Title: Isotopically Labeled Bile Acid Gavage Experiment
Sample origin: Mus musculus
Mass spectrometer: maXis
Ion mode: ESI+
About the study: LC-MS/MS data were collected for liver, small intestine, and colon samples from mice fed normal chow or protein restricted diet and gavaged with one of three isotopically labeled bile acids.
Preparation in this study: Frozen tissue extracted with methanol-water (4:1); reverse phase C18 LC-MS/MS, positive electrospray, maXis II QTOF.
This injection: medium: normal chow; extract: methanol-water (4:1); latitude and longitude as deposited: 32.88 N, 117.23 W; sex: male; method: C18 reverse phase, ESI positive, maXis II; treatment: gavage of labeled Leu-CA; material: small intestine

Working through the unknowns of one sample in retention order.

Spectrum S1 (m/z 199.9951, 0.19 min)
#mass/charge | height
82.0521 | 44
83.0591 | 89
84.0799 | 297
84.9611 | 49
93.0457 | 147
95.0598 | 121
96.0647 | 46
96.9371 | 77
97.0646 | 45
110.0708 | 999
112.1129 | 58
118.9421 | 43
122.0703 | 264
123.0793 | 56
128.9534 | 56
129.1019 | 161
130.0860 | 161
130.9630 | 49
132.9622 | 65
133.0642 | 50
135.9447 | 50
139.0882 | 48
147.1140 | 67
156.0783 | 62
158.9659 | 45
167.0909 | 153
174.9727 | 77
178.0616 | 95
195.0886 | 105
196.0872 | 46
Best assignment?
No formula scored well. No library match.

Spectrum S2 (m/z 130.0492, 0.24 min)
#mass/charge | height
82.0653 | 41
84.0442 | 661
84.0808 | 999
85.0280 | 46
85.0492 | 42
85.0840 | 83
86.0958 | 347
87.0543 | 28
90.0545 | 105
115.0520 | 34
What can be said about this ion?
Composition C5H8NO3+; not identified further. Much of the strong signal is not assigned to this ion.

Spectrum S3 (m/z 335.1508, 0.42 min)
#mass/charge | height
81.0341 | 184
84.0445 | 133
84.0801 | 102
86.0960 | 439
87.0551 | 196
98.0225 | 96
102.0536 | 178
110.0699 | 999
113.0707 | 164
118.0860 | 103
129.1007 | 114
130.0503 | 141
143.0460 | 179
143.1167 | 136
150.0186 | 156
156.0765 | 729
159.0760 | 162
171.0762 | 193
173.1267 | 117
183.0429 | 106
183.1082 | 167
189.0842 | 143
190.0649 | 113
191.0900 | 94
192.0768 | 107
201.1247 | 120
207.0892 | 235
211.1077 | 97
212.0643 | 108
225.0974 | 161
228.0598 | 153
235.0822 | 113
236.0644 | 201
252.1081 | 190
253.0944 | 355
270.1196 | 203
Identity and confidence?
By mass alone: 118.0860 C5H12NO2+, 113.0707 C5H9N2O+, 87.0551 C3H7N2O+, 86.0960 C5H12N+, 84.0801 C5H10N+, 84.0445 C4H6NO+. No formula scored well. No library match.

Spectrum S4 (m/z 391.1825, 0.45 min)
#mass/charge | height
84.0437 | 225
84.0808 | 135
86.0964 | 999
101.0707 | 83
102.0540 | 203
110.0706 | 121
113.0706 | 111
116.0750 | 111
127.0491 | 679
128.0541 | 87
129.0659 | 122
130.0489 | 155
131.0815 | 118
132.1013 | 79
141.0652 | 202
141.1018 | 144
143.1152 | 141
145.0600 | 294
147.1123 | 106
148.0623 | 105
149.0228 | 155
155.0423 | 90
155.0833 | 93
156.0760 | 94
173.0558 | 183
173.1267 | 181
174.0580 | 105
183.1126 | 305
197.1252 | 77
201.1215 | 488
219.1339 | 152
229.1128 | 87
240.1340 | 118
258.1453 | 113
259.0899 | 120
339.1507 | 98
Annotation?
By mass alone: 156.0760 C6H10N3O2+, 147.1123 C6H15N2O2+, 145.0600 C5H9N2O3+, 141.1018 C7H13N2O+, 141.0652 C6H9N2O2+, 132.1013 C6H14NO2+, 131.0815 C5H11N2O2+, 130.0489 C5H8NO3+, 127.0491 C5H7N2O2+, 113.0706 C5H9N2O+, 110.0706 C5H8N3+, 102.0540 C4H8NO2+, 101.0707 C4H9N2O+, 86.0964 C5H12N+, 84.0808 C5H10N+, 84.0437 C4H6NO+. No formula scored well. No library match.

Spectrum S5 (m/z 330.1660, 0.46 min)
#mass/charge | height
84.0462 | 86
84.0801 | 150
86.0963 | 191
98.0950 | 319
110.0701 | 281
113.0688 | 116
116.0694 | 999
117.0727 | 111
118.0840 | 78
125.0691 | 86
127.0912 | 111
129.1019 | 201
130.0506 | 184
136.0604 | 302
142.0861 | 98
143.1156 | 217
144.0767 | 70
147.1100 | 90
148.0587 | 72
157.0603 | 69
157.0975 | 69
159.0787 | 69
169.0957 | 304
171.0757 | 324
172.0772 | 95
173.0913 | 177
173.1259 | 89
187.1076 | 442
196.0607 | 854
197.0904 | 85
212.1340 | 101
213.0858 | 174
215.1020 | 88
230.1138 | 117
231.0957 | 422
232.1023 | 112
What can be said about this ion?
Likely formula C14H23N3O6 ([M+H]+, ion C14H24N3O6+). (p = 0.77).
Peak formulas, by exact mass: 84.0801 C5H10N+ | 86.0963 C5H12N+ | 110.0701 C5H8N3+ | 116.0694 C5H10NO2+ | 129.1019 C6H13N2O+ | 136.0604 C4H10NO4+ (loss of C10H14N2O2) | 142.0861 C7H12NO2+ (loss of C7H12N2O4) | 144.0767 C5H10N3O2+ (loss of C9H14O4) | 157.0603 C6H9N2O3+ (loss of C8H15NO3) | 157.0975 C7H13N2O2+ (loss of C7H11NO4) | 169.0957 C8H13N2O2+ (loss of C6H11NO4) | 171.0757 C7H11N2O3+ (loss of C7H13NO3) | 173.0913 C7H13N2O3+ (loss of C7H11NO3) | 187.1076 C8H15N2O3+ (loss of C6H9NO3) | 197.0904 C9H13N2O3+ (loss of C5H11NO3) | 213.0858 C9H13N2O4+ (loss of C5H11NO2) | 215.1020 C9H15N2O4+ (loss of C5H9NO2) | 231.0957 C9H15N2O5+ (loss of C5H9NO)
Chance of each structure for C14H23N3O6 [M+H]+: Asp-Val-Pro, CC(C)C(NC(=O)C(N)CC(=O)O)C(=O)N1CCCC1C(=O)O, p=0.06 | Val-Asp-Pro, CC(C)C(N)C(=O)NC(CC(=O)O)C(=O)N1CCCC1C(=O)O, p=0.05 | not listed, p=0.89

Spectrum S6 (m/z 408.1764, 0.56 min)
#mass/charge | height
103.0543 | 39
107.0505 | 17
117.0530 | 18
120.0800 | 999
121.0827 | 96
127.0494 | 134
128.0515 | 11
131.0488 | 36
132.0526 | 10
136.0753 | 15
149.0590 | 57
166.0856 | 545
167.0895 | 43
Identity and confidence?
Likely formula C19H25N3O7 ([M+H]+, ion C19H26N3O7+). (p = 0.77).
Peak formulas, by exact mass: 120.0800 C8H10N+ | 127.0494 C5H7N2O2+ | 149.0590 C9H9O2+ | 166.0856 C9H12NO2+

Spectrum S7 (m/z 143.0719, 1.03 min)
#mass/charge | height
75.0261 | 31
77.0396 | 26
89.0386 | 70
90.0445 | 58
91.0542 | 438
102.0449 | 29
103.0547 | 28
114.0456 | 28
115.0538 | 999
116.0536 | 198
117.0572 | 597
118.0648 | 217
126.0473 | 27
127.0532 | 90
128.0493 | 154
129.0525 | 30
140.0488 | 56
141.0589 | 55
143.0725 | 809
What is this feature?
By mass alone: 128.0493 C9H6N+, 127.0532 C10H7+, 115.0538 C9H7+, 91.0542 C7H7+, 89.0386 C7H5+. No formula scored well. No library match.

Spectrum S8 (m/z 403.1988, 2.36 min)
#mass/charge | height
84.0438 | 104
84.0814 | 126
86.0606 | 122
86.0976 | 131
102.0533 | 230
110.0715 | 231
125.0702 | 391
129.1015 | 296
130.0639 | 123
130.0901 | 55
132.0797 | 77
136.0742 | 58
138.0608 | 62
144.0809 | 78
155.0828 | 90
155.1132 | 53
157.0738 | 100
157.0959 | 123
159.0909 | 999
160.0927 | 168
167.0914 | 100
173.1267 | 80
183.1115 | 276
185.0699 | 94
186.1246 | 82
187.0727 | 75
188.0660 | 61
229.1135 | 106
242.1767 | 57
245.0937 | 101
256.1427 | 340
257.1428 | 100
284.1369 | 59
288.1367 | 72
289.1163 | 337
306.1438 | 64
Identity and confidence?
By mass alone: 159.0909 C10H11N2+, 144.0809 C10H10N+, 132.0797 C9H10N+, 129.1015 C6H13N2O+, 125.0702 C6H9N2O+, 84.0438 C4H6NO+. No formula scored well. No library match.

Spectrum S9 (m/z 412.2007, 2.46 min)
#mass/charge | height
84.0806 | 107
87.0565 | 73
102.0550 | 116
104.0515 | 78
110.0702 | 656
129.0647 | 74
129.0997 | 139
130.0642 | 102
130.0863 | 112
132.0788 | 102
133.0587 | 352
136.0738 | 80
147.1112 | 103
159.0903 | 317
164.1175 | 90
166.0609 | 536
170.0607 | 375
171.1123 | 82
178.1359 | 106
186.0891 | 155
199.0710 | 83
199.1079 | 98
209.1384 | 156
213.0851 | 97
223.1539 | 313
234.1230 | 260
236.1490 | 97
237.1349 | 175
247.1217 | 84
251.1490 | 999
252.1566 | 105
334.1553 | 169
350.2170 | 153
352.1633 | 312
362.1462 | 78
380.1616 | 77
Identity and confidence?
By mass alone: 171.1123 C8H15N2O2+, 164.1175 C9H14N3+, 130.0863 C6H12NO2+, 130.0642 C9H8N+, 129.0647 C5H9N2O2+, 110.0702 C5H8N3+, 102.0550 C4H8NO2+, 84.0806 C5H10N+. No formula scored well. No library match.

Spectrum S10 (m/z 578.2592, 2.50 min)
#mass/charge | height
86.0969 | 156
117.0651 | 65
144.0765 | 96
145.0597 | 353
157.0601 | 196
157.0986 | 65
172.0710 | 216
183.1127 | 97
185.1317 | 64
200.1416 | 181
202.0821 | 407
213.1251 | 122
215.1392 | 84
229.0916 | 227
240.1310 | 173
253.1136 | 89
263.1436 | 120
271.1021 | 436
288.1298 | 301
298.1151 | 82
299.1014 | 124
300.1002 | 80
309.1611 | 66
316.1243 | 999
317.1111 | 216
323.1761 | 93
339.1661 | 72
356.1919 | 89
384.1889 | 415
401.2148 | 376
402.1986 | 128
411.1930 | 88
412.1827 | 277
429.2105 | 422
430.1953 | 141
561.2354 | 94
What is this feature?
Likely formula C22H39N7O9S ([M+H]+, ion C22H40N7O9S+). Class: Polypeptides. (p = 0.88).
Peak formulas, by exact mass: 86.0969 C5H12N+ | 117.0651 C4H9N2O2+ | 144.0765 C5H10N3O2+ | 145.0597 C5H9N2O3+ | 157.0601 C6H9N2O3+ | 172.0710 C6H10N3O3+ | 183.1127 C9H15N2O2+ | 185.1317 C14H17+ | 200.1416 C14H18N+ | 213.1251 C13H15N3+• | 253.1136 C7H17N4O6+ | 263.1436 C14H21N3S+• | 288.1298 C10H18N5O5+ | 309.1611 C16H25N2O2S+ | 316.1243 C11H18N5O6+ | 356.1919 C15H26N5O5+ | 402.1986 C13H32N5O7S+ (loss of C9H8N2O2) | 430.1953 C14H32N5O8S+ (loss of C8H8N2O)

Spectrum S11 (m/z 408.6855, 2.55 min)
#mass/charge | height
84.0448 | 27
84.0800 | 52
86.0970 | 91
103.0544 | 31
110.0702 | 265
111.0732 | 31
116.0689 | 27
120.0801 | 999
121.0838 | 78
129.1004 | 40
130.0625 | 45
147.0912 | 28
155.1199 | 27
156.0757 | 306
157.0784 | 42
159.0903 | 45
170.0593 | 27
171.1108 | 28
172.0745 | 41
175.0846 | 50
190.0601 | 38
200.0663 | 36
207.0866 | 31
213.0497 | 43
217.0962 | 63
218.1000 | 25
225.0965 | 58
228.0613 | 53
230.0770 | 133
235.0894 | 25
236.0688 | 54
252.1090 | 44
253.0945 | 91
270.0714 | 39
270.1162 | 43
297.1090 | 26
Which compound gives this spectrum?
By mass alone: 156.0757 C6H10N3O2+, 120.0801 C8H10N+, 110.0702 C5H8N3+, 84.0800 C5H10N+. No formula scored well. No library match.

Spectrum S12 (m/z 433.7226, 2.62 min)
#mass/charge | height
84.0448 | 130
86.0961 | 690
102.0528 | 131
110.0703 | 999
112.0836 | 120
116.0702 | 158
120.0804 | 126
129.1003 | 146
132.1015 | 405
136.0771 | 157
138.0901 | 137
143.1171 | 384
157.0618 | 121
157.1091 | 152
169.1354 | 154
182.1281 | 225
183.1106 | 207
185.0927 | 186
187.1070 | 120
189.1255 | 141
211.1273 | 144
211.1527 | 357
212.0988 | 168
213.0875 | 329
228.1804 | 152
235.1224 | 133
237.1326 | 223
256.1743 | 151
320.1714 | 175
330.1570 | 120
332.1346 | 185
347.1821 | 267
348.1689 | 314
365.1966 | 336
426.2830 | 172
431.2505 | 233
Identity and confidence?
By mass alone: 143.1171 C7H15N2O+, 132.1015 C6H14NO2+, 120.0804 C8H10N+, 116.0702 C5H10NO2+, 110.0703 C5H8N3+, 86.0961 C5H12N+. No formula scored well. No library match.

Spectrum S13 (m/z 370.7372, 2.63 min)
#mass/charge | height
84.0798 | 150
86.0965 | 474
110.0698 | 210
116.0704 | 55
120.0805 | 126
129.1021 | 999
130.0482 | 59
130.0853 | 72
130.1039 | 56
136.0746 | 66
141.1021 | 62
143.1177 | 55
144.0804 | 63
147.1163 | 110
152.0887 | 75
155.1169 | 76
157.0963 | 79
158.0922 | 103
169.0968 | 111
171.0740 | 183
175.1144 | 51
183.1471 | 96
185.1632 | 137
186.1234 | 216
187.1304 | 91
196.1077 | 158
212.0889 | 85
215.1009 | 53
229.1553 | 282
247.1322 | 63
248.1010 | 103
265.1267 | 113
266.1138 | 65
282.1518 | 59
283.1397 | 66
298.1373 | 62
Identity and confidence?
By mass alone: 169.0968 C8H13N2O2+, 157.0963 C7H13N2O2+, 147.1163 C11H15+, 144.0804 C10H10N+, 143.1177 C7H15N2O+, 141.1021 C7H13N2O+, 129.1021 C6H13N2O+, 120.0805 C8H10N+, 116.0704 C5H10NO2+, 86.0965 C5H12N+, 84.0798 C5H10N+. No formula scored well. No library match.

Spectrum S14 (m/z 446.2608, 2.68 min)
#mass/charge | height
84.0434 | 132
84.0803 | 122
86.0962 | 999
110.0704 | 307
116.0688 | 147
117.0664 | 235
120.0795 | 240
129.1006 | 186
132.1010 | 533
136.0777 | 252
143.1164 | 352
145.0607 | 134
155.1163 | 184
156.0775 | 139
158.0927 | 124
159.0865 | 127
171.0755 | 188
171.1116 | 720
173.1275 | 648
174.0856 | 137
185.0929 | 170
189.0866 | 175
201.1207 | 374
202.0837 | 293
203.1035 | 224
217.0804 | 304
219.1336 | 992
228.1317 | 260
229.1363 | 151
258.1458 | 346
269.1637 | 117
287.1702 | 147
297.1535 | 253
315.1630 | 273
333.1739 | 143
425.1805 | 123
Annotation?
Tentative composition C19H36N5O7+. (p = 0.69).
Peak formulas, by exact mass: 84.0434 C4H6NO+ | 84.0803 C5H10N+ | 86.0962 C5H12N+ | 110.0704 C5H8N3+ | 120.0795 C8H10N+ | 132.1010 C6H14NO2+ | 143.1164 C7H15N2O+ | 145.0607 C5H9N2O3+ | 155.1163 C8H15N2O+ | 159.0865 C5H11N4O2+ | 171.0755 C7H11N2O3+ | 171.1116 C8H15N2O2+ | 173.1275 C8H17N2O2+ | 189.0866 C7H13N2O4+ | 203.1035 C11H13N3O+• | 217.0804 C8H13N2O5+ | 219.1336 C9H19N2O4+ | 269.1637 C17H21N2O+ (loss of C2H15N3O6) | 287.1702 C12H23N4O4+ (loss of C7H13NO3) | 297.1535 C13H21N4O4+ (loss of C6H15NO3)

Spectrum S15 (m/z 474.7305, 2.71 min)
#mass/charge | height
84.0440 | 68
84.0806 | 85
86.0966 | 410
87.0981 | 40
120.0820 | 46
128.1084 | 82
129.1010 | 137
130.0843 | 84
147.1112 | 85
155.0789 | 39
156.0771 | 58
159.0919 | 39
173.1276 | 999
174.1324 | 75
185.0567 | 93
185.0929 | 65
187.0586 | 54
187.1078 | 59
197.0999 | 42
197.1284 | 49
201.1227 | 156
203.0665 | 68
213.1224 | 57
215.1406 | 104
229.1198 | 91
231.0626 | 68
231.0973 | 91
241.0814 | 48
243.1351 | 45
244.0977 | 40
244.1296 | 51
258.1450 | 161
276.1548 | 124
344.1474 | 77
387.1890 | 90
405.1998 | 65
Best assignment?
By mass alone: 173.1276 C8H17N2O2+, 86.0966 C5H12N+, 84.0806 C5H10N+, 84.0440 C4H6NO+. No formula scored well. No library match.
